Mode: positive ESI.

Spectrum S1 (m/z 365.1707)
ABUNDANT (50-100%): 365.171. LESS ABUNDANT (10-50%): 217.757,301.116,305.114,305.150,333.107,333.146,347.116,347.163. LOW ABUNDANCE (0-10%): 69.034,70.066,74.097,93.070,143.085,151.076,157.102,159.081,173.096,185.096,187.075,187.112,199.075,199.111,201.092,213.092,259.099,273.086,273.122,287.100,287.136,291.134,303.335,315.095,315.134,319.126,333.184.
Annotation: C18H25N2O6+; most likely C18H24N2O6 as [M+H]+. No structure assigned. A better scan would help confirm this. Confidence 0.73. tR 2.8 min.
Annotated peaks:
- 365.171 = C18H25N2O6+ (precursor)
- 333.146 = C17H21N2O5+ (CH4O lost)
- 315.134 = C17H19N2O4+ (CH6O2 lost)
- 305.150 = C16H21N2O4+ (C2H4O2 lost)
- 305.114 = C15H17N2O5+ (C3H8O lost)
- 291.134 = C15H19N2O4+ (C3H6O2 lost)
- 287.136 = C13H21NO6+•
- 273.122 = C12H19NO6+•
- 213.092 = C14H13O2+
- 201.092 = C13H13O2+
- 199.111 = C14H15O+
- 199.075 = C13H11O2+
- 187.112 = C13H15O+
- 187.075 = C12H11O2+
- 185.096 = C13H13O+
- 173.096 = C12H13O+
- 159.081 = C11H11O+
- 157.102 = C12H13+
- 151.076 = C9H11O2+
- 143.085 = C11H11+
- 93.070 = C7H9+
- 74.097 = C4H12N+
- 70.066 = C4H8N+
- 69.034 = C4H5O+

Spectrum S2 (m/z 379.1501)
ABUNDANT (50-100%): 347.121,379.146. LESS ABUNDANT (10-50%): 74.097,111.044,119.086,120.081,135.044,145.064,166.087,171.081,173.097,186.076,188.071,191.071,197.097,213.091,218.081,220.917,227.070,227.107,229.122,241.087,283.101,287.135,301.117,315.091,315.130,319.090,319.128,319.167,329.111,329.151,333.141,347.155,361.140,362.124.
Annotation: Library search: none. Formula: undetermined. Mass differences fit NH3 to 362.124, H2O to 361.140. Small ions: 120.081 C8H10N+, 119.086 C9H11+, 111.044 C6H7O2+, 74.097 C4H12N+. tR 2.7 min.

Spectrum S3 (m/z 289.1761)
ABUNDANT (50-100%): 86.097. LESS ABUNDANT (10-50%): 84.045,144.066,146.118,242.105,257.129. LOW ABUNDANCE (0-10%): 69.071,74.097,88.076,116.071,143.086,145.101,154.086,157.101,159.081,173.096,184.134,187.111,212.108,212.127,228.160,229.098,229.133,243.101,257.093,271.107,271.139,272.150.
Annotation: C13H25N2O5+; most likely C13H24N2O5 as [M+H]+. No structure assigned. Confidence 0.88. tR 2.8 min.
Annotated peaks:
- 272.150 = C13H22NO5+ (NH3 lost)
- 228.160 = C12H22NO3+ (CH3NO2 lost)
- 184.134 = C10H18NO2+
- 173.096 = C12H13O+
- 159.081 = C11H11O+
- 157.101 = C12H13+
- 154.086 = C8H12NO2+
- 146.118 = C7H16NO2+
- 145.101 = C11H13+
- 144.066 = C6H10NO3+
- 88.076 = C4H10NO+
- 86.097 = C5H12N+
- 84.045 = C4H6NO+
- 74.097 = C4H12N+
- 69.071 = C5H9+

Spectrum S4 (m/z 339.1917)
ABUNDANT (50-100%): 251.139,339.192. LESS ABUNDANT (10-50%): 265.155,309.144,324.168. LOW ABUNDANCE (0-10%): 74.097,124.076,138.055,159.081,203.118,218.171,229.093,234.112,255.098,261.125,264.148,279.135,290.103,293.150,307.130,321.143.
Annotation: Best ion formula, uncertain: C17H27N2O5+. A better scan would help confirm this. Confidence 0.77. tR 2.8 min.
Annotated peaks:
- 339.192 = C17H27N2O5+ (precursor)
- 324.168 = C16H24N2O5+•
- 309.144 = C15H21N2O5+ (C2H6 lost)
- 293.150 = C15H21N2O4+ (C2H6O lost)
- 265.155 = C14H21N2O3+ (C3H6O2 lost)
- 251.139 = C13H19N2O3+ (C4H8O2 lost)
- 234.112 = C13H16NO3+
- 138.055 = C7H8NO2+

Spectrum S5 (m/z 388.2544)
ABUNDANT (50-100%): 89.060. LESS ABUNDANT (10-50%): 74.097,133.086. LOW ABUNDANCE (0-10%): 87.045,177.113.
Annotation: Likely Octaethylene glycol, OCCOCCOCCOCCOCCOCCOCCOCCO (C16H34O9, [M+NH4]+). Confidence 0.90. tR 2.8 min.
Annotated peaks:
- 177.113 = C8H17O4+
- 133.086 = C6H13O3+
- 89.060 = C4H9O2+
- 87.045 = C4H7O2+
Chance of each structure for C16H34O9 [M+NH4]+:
- Octaethylene glycol, OCCOCCOCCOCCOCCOCCOCCOCCO (0.90)
- none of these (0.10)

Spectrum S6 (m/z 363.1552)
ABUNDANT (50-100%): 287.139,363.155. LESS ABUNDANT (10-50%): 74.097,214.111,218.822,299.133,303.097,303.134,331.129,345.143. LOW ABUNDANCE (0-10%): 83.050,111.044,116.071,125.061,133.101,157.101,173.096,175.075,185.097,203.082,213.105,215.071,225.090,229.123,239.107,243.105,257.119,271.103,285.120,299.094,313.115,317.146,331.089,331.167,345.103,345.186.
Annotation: C18H23N2O6+; most likely C18H22N2O6 as [M+H]+. No structure assigned. Confidence 0.84. tR 2.8 min.
Annotated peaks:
- 363.155 = C18H23N2O6+ (precursor)
- 331.129 = C17H19N2O5+ (CH4O lost)
- 303.134 = C16H19N2O4+ (C2H4O2 lost)
- 287.139 = C16H19N2O3+ (C2H4O3 lost)
- 239.107 = C16H15O2+
- 229.123 = C15H17O2+
- 215.071 = C13H11O3+
- 214.111 = C13H14N2O+•
- 203.082 = C11H11N2O2+
- 185.097 = C13H13O+
- 175.075 = C11H11O2+
- 173.096 = C12H13O+
- 157.101 = C12H13+
- 133.101 = C10H13+
- 125.061 = C7H9O2+
- 116.071 = C5H10NO2+
- 111.044 = C6H7O2+
- 83.050 = C5H7O+
- 74.097 = C4H12N+

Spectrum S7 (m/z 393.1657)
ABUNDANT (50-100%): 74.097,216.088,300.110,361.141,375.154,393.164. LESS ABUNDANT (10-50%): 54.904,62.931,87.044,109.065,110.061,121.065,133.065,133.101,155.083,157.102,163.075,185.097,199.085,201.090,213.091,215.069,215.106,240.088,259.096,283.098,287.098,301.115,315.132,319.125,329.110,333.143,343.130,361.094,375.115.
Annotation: Best ion formula, uncertain: C19H25N2O7+. Confidence 0.59. tR 2.7 min.
Annotated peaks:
- 393.164 = C19H25N2O7+ (precursor)
- 361.141 = C18H21N2O6+ (CH4O lost)
- 343.130 = C18H19N2O5+ (CH6O2 lost)
- 315.132 = C14H21NO7+•
- 300.110 = C16H16N2O4+•
- 259.096 = C15H15O4+
- 240.088 = C11H14NO5+
- 215.106 = C14H15O2+
- 213.091 = C14H13O2+
- 185.097 = C13H13O+
- 163.075 = C10H11O2+
- 157.102 = C12H13+
- 133.101 = C10H13+
- 133.065 = C9H9O+
- 121.065 = C8H9O+
- 110.061 = C6H8NO+
- 109.065 = C7H9O+
- 87.044 = C4H7O2+
- 74.097 = C4H12N+

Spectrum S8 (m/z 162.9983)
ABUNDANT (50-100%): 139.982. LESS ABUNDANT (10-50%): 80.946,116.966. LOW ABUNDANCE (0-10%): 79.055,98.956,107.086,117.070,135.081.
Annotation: Likely inorganic or metal-containing ion. A better scan would help confirm this. Confidence 0.78. tR 2.8 min.

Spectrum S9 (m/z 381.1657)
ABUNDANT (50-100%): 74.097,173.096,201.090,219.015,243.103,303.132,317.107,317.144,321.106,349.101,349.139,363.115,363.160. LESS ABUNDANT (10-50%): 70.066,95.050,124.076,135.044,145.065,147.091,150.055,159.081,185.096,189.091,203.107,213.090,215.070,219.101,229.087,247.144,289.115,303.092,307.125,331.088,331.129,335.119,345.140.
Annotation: C18H25N2O7+; most likely C18H24N2O7 as [M+H]+. No structure assigned. A better scan would help confirm this. Confidence 0.92. tR 2.8 min.
Annotated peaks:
- 349.139 = C17H21N2O6+ (CH4O lost)
- 331.129 = C17H19N2O5+ (CH6O2 lost)
- 303.132 = C13H21NO7+•
- 289.115 = C12H19NO7+•
- 247.144 = C14H19N2O2+
- 243.103 = C15H15O3+
- 229.087 = C14H13O3+
- 215.070 = C13H11O3+
- 203.107 = C13H15O2+
- 189.091 = C12H13O2+
- 185.096 = C13H13O+
- 173.096 = C12H13O+
- 159.081 = C11H11O+
- 150.055 = C8H8NO2+
- 147.091 = C9H11N2+
- 145.065 = C10H9O+
- 135.044 = C8H7O2+
- 124.076 = C7H10NO+
- 95.050 = C6H7O+
- 74.097 = C4H12N+
- 70.066 = C4H8N+

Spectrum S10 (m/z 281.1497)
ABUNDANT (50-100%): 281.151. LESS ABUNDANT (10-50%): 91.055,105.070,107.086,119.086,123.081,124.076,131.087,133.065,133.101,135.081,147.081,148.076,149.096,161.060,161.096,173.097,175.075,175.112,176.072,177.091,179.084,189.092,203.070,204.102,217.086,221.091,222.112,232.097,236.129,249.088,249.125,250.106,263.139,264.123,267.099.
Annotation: Composition C14H21N2O4+; not identified further. This ion alone may not settle the call. Confidence 0.97. tR 2.8 min.
Annotated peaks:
- 281.151 = C14H21N2O4+ (precursor)
- 264.123 = C14H18NO4+ (NH3 lost)
- 263.139 = C14H19N2O3+ (H2O lost)
- 249.125 = C13H17N2O3+ (CH4O lost)
- 236.129 = C13H18NO3+ (CH3NO lost)
- 232.097 = C13H14NO3+ (CH7NO lost)
- 222.112 = C12H16NO3+ (C2H5NO lost)
- 217.086 = C13H13O3+ (CH8N2O lost)
- 204.102 = C12H14NO2+ (C2H7NO2 lost)
- 203.070 = C12H11O3+ (C2H10N2O lost)
- 189.092 = C12H13O2+ (C2H8N2O2 lost)
- 177.091 = C11H13O2+
- 176.072 = C10H10NO2+
- 175.112 = C12H15O+
- 175.075 = C11H11O2+
- 173.097 = C12H13O+
- 161.096 = C11H13O+
- 161.060 = C10H9O2+
- 149.096 = C10H13O+
- 148.076 = C9H10NO+
- 147.081 = C10H11O+
- 135.081 = C9H11O+
- 133.101 = C10H13+
- 133.065 = C9H9O+
- 131.087 = C10H11+
- 124.076 = C7H10NO+
- 123.081 = C8H11O+
- 119.086 = C9H11+
- 107.086 = C8H11+
- 105.070 = C8H9+
- 91.055 = C7H7+

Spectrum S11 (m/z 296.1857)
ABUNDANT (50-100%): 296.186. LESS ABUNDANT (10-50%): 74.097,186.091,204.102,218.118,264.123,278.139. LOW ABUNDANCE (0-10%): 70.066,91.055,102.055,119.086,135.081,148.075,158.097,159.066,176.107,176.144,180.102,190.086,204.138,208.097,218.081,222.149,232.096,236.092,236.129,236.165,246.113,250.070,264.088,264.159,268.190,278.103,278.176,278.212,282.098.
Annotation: Best ion formula, uncertain: C16H26NO4+. tR 2.7 min.

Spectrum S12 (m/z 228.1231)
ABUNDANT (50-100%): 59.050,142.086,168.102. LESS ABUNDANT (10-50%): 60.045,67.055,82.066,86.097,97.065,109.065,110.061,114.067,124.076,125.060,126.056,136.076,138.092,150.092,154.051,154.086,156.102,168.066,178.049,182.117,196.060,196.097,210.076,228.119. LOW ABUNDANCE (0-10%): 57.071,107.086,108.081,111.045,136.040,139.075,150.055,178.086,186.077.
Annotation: C11H18NO4+; most likely C11H17NO4 as [M+H]+. No structure assigned. Confidence 0.85. tR 2.7 min.
Annotated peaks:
- 196.097 = C10H14NO3+ (CH4O lost)
- 186.077 = C8H12NO4+ (C3H6 lost)
- 182.117 = C10H16NO2+ (CH2O2 lost)
- 178.086 = C10H12NO2+ (CH6O2 lost)
- 168.102 = C9H14NO2+ (C2H4O2 lost)
- 168.066 = C8H10NO3+ (C3H8O lost)
- 156.102 = C8H14NO2+ (C3H4O2 lost)
- 154.086 = C8H12NO2+ (C3H6O2 lost)
- 154.051 = C7H8NO3+ (C4H10O lost)
- 150.092 = C9H12NO+ (C2H6O3 lost)
- 150.055 = C8H8NO2+ (C3H10O2 lost)
- 142.086 = C7H12NO2+ (C4H6O2 lost)
- 139.075 = C8H11O2+ (C3H7NO2 lost)
- 138.092 = C8H12NO+ (C3H6O3 lost)
- 136.076 = C8H10NO+ (C3H8O3 lost)
- 126.056 = C6H8NO2+
- 125.060 = C7H9O2+
- 124.076 = C7H10NO+
- 111.045 = C6H7O2+
- 110.061 = C6H8NO+
- 109.065 = C7H9O+
- 108.081 = C7H10N+
- 107.086 = C8H11+
- 97.065 = C6H9O+
- 86.097 = C5H12N+
- 82.066 = C5H8N+
- 67.055 = C5H7+
- 60.045 = C2H6NO+
- 59.050 = C3H7O+
- 57.071 = C4H9+

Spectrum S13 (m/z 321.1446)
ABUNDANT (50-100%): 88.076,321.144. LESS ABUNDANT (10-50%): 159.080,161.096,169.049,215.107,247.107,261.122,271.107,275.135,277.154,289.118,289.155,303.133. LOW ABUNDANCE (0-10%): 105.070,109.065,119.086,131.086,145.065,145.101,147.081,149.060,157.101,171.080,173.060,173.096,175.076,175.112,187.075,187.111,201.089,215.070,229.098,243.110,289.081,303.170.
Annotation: C16H21N2O5+; most likely C16H20N2O5 as [M+H]+. No structure assigned. A better scan would help confirm this. Confidence 0.74. tR 2.8 min.
Annotated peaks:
- 321.144 = C16H21N2O5+ (precursor)
- 243.110 = C11H17NO5+•
- 229.098 = C13H13N2O2+ (C3H8O3 lost)
- 215.107 = C14H15O2+
- 215.070 = C13H11O3+
- 187.111 = C13H15O+
- 187.075 = C12H11O2+
- 175.112 = C12H15O+
- 175.076 = C11H11O2+
- 173.096 = C12H13O+
- 173.060 = C11H9O2+
- 171.080 = C12H11O+
- 169.049 = C8H9O4+
- 161.096 = C11H13O+
- 159.080 = C11H11O+
- 157.101 = C12H13+
- 149.060 = C9H9O2+
- 147.081 = C10H11O+
- 145.101 = C11H13+
- 145.065 = C10H9O+
- 131.086 = C10H11+
- 119.086 = C9H11+
- 109.065 = C7H9O+
- 105.070 = C8H9+
- 88.076 = C4H10NO+

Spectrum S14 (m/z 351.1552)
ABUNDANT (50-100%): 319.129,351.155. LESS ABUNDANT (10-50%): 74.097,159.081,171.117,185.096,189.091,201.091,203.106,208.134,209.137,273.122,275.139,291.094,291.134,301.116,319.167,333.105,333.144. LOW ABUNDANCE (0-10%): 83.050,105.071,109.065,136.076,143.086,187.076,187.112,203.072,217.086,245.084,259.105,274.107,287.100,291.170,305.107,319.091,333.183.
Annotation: Best ion formula, uncertain: C17H23N2O6+. A better scan would help confirm this. Confidence 0.85. tR 2.8 min.
Annotated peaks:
- 351.155 = C17H23N2O6+ (precursor)
- 319.129 = C16H19N2O5+ (CH4O lost)
- 291.134 = C15H19N2O4+ (C2H4O2 lost)
- 275.139 = C15H19N2O3+ (C2H4O3 lost)
- 273.122 = C12H19NO6+•
- 259.105 = C11H17NO6+•
- 217.086 = C13H13O3+
- 208.134 = C12H18NO2+
- 201.091 = C13H13O2+
- 189.091 = C12H13O2+
- 187.112 = C13H15O+
- 187.076 = C12H11O2+
- 185.096 = C13H13O+
- 171.117 = C13H15+
- 159.081 = C11H11O+
- 143.086 = C11H11+
- 136.076 = C8H10NO+
- 109.065 = C7H9O+
- 105.071 = C8H9+
- 83.050 = C5H7O+
- 74.097 = C4H12N+

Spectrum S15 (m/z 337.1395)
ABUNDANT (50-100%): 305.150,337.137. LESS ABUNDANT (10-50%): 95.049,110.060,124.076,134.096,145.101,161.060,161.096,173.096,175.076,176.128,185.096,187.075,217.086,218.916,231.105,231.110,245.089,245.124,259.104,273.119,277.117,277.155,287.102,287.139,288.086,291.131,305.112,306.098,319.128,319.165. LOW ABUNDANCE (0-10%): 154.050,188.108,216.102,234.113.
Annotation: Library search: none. Formula: undetermined. Mass differences fit CH5N to 306.098. Small ions: 173.096 C12H13O+, 154.050 C7H8NO3+, 145.101 C11H13+, 134.096 C9H12N+, 124.076 C7H10NO+, 110.060 C6H8NO+, 95.049 C6H7O+. tR 2.8 min.

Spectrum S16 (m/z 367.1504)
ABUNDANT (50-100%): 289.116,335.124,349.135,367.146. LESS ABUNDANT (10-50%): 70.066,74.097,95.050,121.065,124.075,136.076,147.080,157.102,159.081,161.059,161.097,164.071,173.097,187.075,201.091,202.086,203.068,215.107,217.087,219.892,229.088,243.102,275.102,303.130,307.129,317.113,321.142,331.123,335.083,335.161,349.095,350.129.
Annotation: Best ion formula, uncertain: C17H23N2O7+. Confidence 0.68. tR 2.8 min.
Annotated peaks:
- 335.124 = C16H19N2O6+ (CH4O lost)
- 317.113 = C16H17N2O5+ (CH6O2 lost)
- 307.129 = C15H19N2O5+ (C2H4O2 lost)
- 289.116 = C12H19NO7+•
- 275.102 = C14H15N2O4+ (C3H8O3 lost)
- 243.102 = C15H15O3+
- 217.087 = C13H13O3+
- 215.107 = C14H15O2+
- 202.086 = C12H12NO2+
- 201.091 = C13H13O2+
- 187.075 = C12H11O2+
- 173.097 = C12H13O+
- 164.071 = C9H10NO2+
- 161.097 = C11H13O+
- 161.059 = C10H9O2+
- 159.081 = C11H11O+
- 157.102 = C12H13+
- 147.080 = C10H11O+
- 136.076 = C8H10NO+
- 124.075 = C7H10NO+
- 121.065 = C8H9O+
- 95.050 = C6H7O+
- 74.097 = C4H12N+
- 70.066 = C4H8N+

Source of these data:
Source given for the study: environmental samples
Acquired on: Q Exactive HF
Preparation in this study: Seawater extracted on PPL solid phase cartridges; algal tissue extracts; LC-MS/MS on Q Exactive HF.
Sample metadata: material: seawater dissolved organic matter; setting: kelp forest site 1; water position: Mid_water; extract: PPL solid phase extraction
Dataset: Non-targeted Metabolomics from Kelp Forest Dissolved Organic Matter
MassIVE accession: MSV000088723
